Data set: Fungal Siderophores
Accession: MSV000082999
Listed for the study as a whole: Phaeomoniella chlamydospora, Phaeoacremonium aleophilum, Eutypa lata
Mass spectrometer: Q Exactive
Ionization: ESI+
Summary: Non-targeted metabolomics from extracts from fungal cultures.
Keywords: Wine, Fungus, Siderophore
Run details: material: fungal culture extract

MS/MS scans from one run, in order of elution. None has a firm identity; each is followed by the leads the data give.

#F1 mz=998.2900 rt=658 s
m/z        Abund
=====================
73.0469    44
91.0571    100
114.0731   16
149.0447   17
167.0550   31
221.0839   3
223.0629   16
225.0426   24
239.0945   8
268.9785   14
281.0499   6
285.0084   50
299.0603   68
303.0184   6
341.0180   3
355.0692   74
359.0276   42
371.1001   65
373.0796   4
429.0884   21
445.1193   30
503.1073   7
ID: Reads as siloxane background ion. Confidence 0.95.

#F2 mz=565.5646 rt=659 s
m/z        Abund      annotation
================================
281.2940   26         C18H37N2+
282.2780   100        C18H36NO+
299.3043   17         C18H39N2O+
309.3249   29         C20H41N2+
310.3090   91         C20H40NO+
327.3358   17         C20H43N2O+
565.5642   60         C36H73N2O2+ (precursor)
ID: Likely N-[2-(hexadecanoylamino)ethyl]octadecanamide, CCCCCCCCCCCCCCCCCC(=O)NCCNC(=O)CCCCCCCCCCCCCCC or a close isomer (C36H72N2O2, [M+H]+). Class: Fatty Acyls. Confidence 0.73.
Chance of each structure for C36H72N2O2 [M+H]+: N-[2-(hexadecanoylamino)ethyl]octadecanamide, CCCCCCCCCCCCCCCCCC(=O)NCCNC(=O)CCCCCCCCCCCCCCC (0.73) | something else (0.27)

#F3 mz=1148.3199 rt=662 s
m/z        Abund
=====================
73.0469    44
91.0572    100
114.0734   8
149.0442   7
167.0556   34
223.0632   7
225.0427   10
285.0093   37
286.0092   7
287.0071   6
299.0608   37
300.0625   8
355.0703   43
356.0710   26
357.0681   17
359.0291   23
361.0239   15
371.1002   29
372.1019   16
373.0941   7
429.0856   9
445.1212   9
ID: Reads as siloxane background ion. A better scan would help confirm this. Confidence 0.93.
